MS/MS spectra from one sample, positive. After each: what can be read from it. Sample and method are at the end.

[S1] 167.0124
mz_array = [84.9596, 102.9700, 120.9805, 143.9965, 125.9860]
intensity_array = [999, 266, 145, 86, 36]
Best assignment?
Likely inorganic or metal-containing ion. Estimated probability 0.80. Observed at 2.7 min.

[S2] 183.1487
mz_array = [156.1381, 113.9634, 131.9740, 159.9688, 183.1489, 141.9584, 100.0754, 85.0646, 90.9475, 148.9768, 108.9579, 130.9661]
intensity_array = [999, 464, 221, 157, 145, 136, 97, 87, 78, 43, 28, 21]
ion = ["C9H18NO+", "", "", "", "precursor", "", "C5H10NO+", "C5H9O+", "", "", "", ""]
Identity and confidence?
Likely formula C10H18N2O ([M+H]+, ion C10H19N2O+). Estimated probability 0.89. Observed at 2.7 min.

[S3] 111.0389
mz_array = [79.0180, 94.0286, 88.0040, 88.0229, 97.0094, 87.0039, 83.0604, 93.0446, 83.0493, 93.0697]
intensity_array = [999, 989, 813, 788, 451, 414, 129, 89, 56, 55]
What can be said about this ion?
No annotation. Observed at 2.8 min.

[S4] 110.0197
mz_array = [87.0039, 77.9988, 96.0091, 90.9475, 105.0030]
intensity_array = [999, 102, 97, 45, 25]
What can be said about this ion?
Likely magnesium adduct ion: MgC2H4N3O+. Estimated probability 0.92. Observed at 3.0 min.

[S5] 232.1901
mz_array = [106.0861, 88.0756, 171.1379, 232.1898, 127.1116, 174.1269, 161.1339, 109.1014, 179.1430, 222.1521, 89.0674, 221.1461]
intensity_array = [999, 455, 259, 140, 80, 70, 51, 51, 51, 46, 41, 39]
ion = ["C4H12NO2+ from *N(CCO)CCO", "C4H10NO+", "C10H19O2+", "precursor", "C8H15O+ from *C(=O)CCCCCCC", "", "", "C8H13+", "C12H19O+", "", "", ""]
Which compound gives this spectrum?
[M+H]+ of C12H25NO3, probably N,N-bis(2-hydroxyethyl)octanamide, CCCCCCCC(=O)N(CCO)CCO. Likely class: Fatty Acyls. Estimated probability 0.77. Observed at 3.1 min.
Chance of each structure for C12H25NO3 [M+H]+: N,N-bis(2-hydroxyethyl)octanamide, CCCCCCCC(=O)N(CCO)CCO, p=0.77; none of these, p=0.23

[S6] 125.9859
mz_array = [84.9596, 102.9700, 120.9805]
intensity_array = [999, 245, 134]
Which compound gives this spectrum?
Likely calcium adduct ion: CaC3H4NO2+. Estimated probability 0.65. Observed at 3.1 min.

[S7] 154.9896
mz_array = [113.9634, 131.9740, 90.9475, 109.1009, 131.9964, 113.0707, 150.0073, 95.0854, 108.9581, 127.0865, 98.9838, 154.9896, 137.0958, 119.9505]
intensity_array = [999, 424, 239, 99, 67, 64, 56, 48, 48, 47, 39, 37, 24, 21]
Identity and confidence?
Likely inorganic or metal-containing ion. Estimated probability 0.80. Observed at 3.1 min.

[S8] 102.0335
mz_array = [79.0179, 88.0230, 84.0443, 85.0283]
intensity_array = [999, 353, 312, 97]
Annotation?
Unassigned. Observed at 3.1 min.

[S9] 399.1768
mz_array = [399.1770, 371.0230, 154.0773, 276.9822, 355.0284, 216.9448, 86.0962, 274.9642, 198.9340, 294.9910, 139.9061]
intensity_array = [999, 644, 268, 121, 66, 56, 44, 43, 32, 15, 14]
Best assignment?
Ion formula probably C21H28NaO6+. Another ion of the same compound would help confirm this. Observed at 3.1 min.

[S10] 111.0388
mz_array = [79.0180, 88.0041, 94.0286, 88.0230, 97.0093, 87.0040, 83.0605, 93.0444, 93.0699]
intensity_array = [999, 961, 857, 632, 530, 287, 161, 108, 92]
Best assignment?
Unknown. Observed at 3.1 min.

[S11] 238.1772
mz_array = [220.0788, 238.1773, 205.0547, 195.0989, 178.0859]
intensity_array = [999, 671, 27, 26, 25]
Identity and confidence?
The ion is C12H25NNaO2+. Another ion of the same compound would help confirm this. Observed at 3.2 min.

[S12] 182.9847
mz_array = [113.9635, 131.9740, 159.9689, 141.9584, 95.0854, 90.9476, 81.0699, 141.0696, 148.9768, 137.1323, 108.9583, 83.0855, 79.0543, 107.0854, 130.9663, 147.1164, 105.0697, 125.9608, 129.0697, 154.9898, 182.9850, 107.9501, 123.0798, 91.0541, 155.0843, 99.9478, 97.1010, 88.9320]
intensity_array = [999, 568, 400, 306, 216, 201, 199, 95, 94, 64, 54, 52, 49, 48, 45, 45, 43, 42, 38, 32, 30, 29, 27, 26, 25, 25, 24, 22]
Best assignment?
Likely inorganic or metal-containing ion. Estimated probability 0.80. Observed at 3.4 min.

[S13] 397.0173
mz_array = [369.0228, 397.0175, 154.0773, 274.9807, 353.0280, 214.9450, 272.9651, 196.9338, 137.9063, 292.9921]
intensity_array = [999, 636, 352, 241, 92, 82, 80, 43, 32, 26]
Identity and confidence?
Losses from the precursor: CO to 369.0228. Ranked ion formulas (unconfirmed): C19H14BrN2O3+ (90% of fragment height). Observed at 3.4 min.

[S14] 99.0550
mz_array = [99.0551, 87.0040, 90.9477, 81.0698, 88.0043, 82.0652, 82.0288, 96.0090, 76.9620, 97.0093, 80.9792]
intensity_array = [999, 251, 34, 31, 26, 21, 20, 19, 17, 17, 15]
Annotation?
Ion formula probably C4H7N2O+. Observed at 3.5 min.

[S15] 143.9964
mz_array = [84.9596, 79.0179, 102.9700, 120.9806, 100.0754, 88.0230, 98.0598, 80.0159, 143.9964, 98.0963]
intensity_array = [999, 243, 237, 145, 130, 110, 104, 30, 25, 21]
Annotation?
Likely calcium adduct ion: CaC3H6NO3+. Estimated probability 0.58. Observed at 3.5 min.

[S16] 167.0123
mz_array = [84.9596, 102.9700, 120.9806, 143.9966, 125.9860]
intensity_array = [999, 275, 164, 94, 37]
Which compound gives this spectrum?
Likely inorganic or metal-containing ion. Estimated probability 0.80. Observed at 3.5 min.

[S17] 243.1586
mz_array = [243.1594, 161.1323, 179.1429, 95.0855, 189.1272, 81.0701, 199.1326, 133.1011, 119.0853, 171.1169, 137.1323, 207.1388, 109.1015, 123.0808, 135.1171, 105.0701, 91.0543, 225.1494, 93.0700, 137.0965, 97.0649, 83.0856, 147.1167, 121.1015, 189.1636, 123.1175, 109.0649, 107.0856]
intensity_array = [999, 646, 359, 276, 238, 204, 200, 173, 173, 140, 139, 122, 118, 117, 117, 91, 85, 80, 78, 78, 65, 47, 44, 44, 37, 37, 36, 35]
ion = ["precursor", "C12H17+", "C12H19O+", "C7H11+", "C13H17O+", "C6H9+", "C11H19O3+", "C10H13+", "C9H11+", "C13H15+", "C10H17+", "", "C8H13+", "C8H11O+", "C10H15+", "C8H9+", "C7H7+", "", "C7H9+", "C9H13O+", "C6H9O+", "C6H11+", "C11H15+", "C9H13+", "", "C9H15+", "C7H9O+", "C8H11+"]
Which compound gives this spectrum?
Tentatively the lipid FA 13:2;O2 (C13H22O4, [M+H]+). Estimated probability 0.51. Observed at 3.6 min.

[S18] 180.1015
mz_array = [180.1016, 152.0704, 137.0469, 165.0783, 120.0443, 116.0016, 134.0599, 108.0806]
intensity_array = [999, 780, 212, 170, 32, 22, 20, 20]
ion = ["precursor", "C8H10NO2+", "C7H7NO2+•", "C9H11NO2+•", "C7H6NO+", "", "", ""]
What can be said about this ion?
Tentatively ethyl 4-(methylamino)benzoate, CCOC(=O)c1ccc(NC)cc1 (C10H13NO2, [M+H]+). Likely class: Benzene and substituted derivatives. Estimated probability 0.54. Observed at 3.7 min.
Chance of each structure for C10H13NO2 [M+H]+: ethyl 4-(methylamino)benzoate, CCOC(=O)c1ccc(NC)cc1, p=0.54; none of these, p=0.46

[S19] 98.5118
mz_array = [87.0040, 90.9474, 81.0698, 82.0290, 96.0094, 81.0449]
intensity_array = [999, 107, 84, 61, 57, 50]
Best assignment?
Not annotated. Observed at 3.7 min.

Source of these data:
Organism: Homo sapiens
Acquired on: Q Exactive
Clinical group: no disease reported
Extract: methanol-water (1:1)
Method: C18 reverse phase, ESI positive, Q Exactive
Material: tooth powder
Data set: phase2 1000 teeth
MassIVE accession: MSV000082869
